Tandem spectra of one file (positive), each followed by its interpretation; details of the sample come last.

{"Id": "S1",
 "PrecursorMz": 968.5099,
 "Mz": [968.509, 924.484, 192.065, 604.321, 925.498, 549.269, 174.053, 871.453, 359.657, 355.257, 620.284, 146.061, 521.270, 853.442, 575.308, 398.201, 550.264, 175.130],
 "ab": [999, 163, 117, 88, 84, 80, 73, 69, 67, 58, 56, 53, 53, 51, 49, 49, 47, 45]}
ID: Neutral losses: HNCO to 925.498. RT 373 s.

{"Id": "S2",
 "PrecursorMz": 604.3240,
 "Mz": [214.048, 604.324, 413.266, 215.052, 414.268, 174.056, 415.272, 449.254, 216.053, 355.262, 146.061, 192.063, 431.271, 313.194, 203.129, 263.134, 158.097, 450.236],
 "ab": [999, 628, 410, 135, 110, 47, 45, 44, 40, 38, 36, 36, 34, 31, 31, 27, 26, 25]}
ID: Ion formula probably C34H47NNaO7+. RT 372 s.
Ranked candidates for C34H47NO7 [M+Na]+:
  CC(CCC(=O)O)C1CCC2C3C(O)CC4CC(OC(=O)CC5C(=O)Nc6ccccc65)CCC4(C)C3CC(O)C12C (in silico) 0.23
  not listed 0.77

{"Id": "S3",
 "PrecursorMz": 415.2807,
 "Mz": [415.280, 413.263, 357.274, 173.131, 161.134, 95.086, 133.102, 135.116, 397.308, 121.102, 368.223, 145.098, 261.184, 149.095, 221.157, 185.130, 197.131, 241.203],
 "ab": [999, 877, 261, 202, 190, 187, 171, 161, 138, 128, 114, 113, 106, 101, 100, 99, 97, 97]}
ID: Main product ions: 357.274 C22H38NaO2+, 161.134 C12H17+, 95.086 C7H11+. Ion formula probably C24H40NaO4+. Likely class: Steroids and steroid derivatives. RT 368 s.
Ranked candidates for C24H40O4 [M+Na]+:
  Deoxycholic acid, CC(CCC(=O)O)C1CCC2C3CCC4CC(O)CCC4(C)C3CC(O)C12C 0.07
  ChenoDeoxyCholic acid, CC(CCC(=O)O)C1CCC2C3C(O)CC4CC(O)CCC4(C)C3CCC12C 0.04
  not listed 0.89

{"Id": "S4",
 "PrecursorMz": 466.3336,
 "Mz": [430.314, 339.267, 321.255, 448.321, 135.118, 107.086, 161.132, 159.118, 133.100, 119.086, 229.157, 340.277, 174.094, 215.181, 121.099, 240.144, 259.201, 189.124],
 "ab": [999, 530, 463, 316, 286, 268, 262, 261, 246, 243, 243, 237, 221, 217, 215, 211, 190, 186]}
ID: Neutral losses: H2O to 448.321, 2 H2O to 430.314. Ion formula probably C27H48NO3S+. Likely class: Steroids and steroid derivatives. RT 376 s.
Ranked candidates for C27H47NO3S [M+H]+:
  CSCCNC(=O)CCC(C)C1CCC2C3CCC4CC(O)CCC4(C)C3CC(O)C12C 0.20
  CSCCNC(=O)CCC(C)C1CCC2C3C(O)CC4CC(O)CCC4(C)C3CCC12C 0.06
  not listed 0.74

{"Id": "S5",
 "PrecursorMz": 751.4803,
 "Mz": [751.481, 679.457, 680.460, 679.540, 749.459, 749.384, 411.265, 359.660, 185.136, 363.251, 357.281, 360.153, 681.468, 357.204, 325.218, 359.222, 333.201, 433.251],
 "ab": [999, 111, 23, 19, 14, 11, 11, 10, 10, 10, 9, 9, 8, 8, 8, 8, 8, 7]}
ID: Ion formula probably C36H72NaO14+. This ion alone may not settle the call. RT 375 s.

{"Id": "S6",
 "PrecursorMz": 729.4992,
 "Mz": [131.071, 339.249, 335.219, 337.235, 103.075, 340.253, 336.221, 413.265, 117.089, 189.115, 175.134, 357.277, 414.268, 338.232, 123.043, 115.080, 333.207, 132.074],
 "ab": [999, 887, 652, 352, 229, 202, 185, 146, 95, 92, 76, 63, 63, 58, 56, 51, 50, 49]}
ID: Ion formula probably C36H73O14+. RT 375 s.
Ranked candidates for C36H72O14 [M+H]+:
  CC(O)COC(C)COC(C)COC(C)COC(C)COC(C)COC(C)COC(C)COC(C)COC(C)COC(C)COCCC(=O)O 0.17
  CC(O)COC(C)COC(C)COC(C)COC(C)COC(C)COC(C)COC(C)COC(C)COC(C)COC(C)COC(C)C(=O)O (in silico) 0.11
  not listed 0.72

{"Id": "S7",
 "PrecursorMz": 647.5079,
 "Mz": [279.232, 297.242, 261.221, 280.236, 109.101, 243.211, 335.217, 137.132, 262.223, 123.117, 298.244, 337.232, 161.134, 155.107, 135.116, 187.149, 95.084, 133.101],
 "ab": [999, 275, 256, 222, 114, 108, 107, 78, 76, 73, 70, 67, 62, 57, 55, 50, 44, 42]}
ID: Ion formula probably C36H71O9+. RT 370 s.

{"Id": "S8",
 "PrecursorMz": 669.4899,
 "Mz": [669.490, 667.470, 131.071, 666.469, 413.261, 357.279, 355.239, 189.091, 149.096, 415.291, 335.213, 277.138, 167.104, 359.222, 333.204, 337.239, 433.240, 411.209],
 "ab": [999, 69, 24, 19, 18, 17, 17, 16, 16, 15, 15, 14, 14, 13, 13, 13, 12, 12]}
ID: Ion formula probably C36H70NaO9+. This ion alone may not settle the call. RT 367 s.

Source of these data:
Organism or sample type: Mus musculus
Instrument: maXis
Treatment stage: Treatment
Treatment: drinking water only (control)
Method: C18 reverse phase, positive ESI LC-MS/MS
Time: day of treatment: d5
Material: feces
